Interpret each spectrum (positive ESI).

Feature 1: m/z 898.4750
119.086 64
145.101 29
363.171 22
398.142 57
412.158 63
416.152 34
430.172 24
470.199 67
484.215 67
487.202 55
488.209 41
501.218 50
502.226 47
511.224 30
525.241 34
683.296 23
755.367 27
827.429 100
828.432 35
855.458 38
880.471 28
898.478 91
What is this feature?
By mass alone: 145.101 C11H13+, 119.086 C9H11+. tR 617 s.

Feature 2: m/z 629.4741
57.070 2 C4H9+
67.054 2 C5H7+
69.070 1 C5H9+
71.086 1 C5H11+
81.070 3 C6H9+
83.086 1 C6H11+
95.086 2 C7H11+
97.101 1 C7H13+
107.085 1 C8H11+
109.101 1 C8H13+
121.101 1 C9H13+
123.117 1
133.101 1 C10H13+
135.117 1 C10H15+
313.274 3 C19H37O3+
317.209 18 C18H30NaO3+
318.214 2
373.235 11 C21H34NaO4+
374.238 2
602.390 1
611.469 1
629.474 100 precursor
Annotation?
Tentative composition C37H66NaO6+. tR 616 s.

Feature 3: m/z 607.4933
57.070 23 C4H9+
58.065 22
71.086 58 C5H11+
81.070 31 C6H9+
83.086 18 C6H11+
93.070 22 C7H9+
95.086 30 C7H11+
99.080 36 C6H11O+
100.112 19
114.055 51
135.117 23 C10H15+
151.112 23 C10H15O+
157.097 39
161.132 24 C12H17+
179.143 59 C12H19O+
194.118 100
277.216 92 C18H29O2+
313.274 67 C19H37O3+
351.253 59 C21H35O4+
453.307 87
481.302 80
589.482 86 C37H65O5+ loss of H2O
Identity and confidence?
Composition C37H67O6+; not identified further. Likely class: Glycerolipids. Confidence 0.99. tR 615 s.

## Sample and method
MS platform: Q Exactive
Preparation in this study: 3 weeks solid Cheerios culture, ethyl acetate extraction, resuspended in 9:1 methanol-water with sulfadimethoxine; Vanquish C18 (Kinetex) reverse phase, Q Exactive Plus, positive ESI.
Run type: pooled QC
Method: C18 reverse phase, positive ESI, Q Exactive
Title: Chemical and Genetic Fungal Diversity
Accession: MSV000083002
